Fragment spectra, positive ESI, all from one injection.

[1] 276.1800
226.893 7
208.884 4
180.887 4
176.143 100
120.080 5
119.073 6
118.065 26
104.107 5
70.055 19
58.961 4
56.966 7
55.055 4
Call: Tentative composition C13H26NO5+. A better scan would help confirm this. (p = 0.83). It comes off at 278 s.
Fragment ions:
  104.107: C5H14NO+ (C8H12O4 lost)
  118.065: C8H8N+ (C5H18O5 lost)
  120.080: C8H10N+ (C5H16O5 lost)
  176.143: C12H18N+ (CH8O5 lost)

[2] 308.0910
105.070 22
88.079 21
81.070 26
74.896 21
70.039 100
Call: Tentative formulas, best first: C10H18N3O6S+ (68% of fragment height). By mass alone: 81.070 C6H9+. It comes off at 279 s.

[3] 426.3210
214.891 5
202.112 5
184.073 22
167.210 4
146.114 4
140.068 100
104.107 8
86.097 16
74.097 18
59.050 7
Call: Tentative composition C24H44NO5+. A better scan would help confirm this. Some main peaks are unassigned, so the spectrum may be mixed. It comes off at 279 s.

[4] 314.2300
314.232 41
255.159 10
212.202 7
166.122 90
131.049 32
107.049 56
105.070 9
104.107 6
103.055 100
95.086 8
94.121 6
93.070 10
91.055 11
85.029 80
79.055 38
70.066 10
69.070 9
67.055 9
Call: Tentative composition C17H32NO4+. A better scan would help confirm this. (p = 0.85). It comes off at 279 s.
Fragment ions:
  67.055: C5H7+
  69.070: C5H9+
  70.066: C4H8N+
  79.055: C6H7+
  85.029: C4H5O2+
  91.055: C7H7+
  93.070: C7H9+
  95.086: C7H11+
  103.055: C8H7+
  104.107: C5H14NO+
  105.070: C8H9+
  107.049: C7H7O+
  131.049: C9H7O+ (C8H25NO3 lost)
  166.122: C10H16NO+ (C7H16O3 lost)
  212.202: C13H26NO+ (C4H6O3 lost)
  255.159: C14H23O4+ (C3H9N lost)
  314.232: precursor

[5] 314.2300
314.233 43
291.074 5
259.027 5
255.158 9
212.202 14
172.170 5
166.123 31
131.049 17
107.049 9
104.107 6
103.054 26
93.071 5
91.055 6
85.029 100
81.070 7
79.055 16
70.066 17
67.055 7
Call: Tentative composition C17H32NO4+. A better scan would help confirm this. (p = 0.80). It comes off at 281 s.
Fragment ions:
  67.055: C5H7+
  70.066: C4H8N+
  79.055: C6H7+
  81.070: C6H9+
  85.029: C4H5O2+
  91.055: C7H7+
  93.071: C7H9+
  103.054: C8H7+
  104.107: C5H14NO+
  107.049: C7H7O+
  131.049: C9H7O+ (C8H25NO3 lost)
  166.123: C10H16NO+ (C7H16O3 lost)
  172.170: C10H22NO+ (C7H10O3 lost)
  212.202: C13H26NO+ (C4H6O3 lost)
  255.158: C14H23O4+ (C3H9N lost)
  314.233: precursor

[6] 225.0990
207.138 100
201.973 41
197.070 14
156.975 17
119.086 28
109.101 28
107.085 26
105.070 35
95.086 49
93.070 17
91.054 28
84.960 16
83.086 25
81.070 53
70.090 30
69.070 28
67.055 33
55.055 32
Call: By mass alone: 109.101 C8H13+, 105.070 C8H9+, 95.086 C7H11+, 93.070 C7H9+, 91.054 C7H7+, 83.086 C6H11+, 81.070 C6H9+, 69.070 C5H9+, 67.055 C5H7+, 55.055 C4H7+. It comes off at 283 s.

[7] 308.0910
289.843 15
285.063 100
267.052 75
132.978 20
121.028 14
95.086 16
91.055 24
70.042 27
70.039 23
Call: By mass alone: 95.086 C7H11+, 91.055 C7H7+, 70.039 C2H4N3+. It comes off at 283 s.

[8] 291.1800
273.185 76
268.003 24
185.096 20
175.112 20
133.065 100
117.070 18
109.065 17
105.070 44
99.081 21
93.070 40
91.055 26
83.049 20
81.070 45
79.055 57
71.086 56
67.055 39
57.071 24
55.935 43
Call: Likely formula C14H26O6 ([M+H]+, ion C14H27O6+). A better scan would help confirm this. (p = 0.81). It comes off at 286 s.
Fragment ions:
  57.071: C4H9+
  67.055: C5H7+
  71.086: C5H11+
  79.055: C6H7+
  81.070: C6H9+
  83.049: C5H7O+
  91.055: C7H7+
  93.070: C7H9+ (C7H18O6 lost)
  99.081: C6H11O+ (C8H16O5 lost)
  105.070: C8H9+ (C6H18O6 lost)
  109.065: C7H9O+ (C7H18O5 lost)
  117.070: C9H9+ (C5H18O6 lost)
  133.065: C9H9O+ (C5H18O5 lost)
  175.112: C12H15O+ (C2H12O5 lost)
Candidates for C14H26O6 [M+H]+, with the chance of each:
  0.38 6-[2-(2-butoxyethoxy)ethoxy]-6-oxohexanoic acid, CCCCOCCOCCOC(=O)CCCCC(=O)O
  0.62 not listed

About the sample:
Species: Papio
MS platform: Q Exactive
Preparation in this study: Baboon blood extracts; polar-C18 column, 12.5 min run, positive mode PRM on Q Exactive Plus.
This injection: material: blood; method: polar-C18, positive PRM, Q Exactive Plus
Project: Massive UTEP BB Pos PRM 04192019
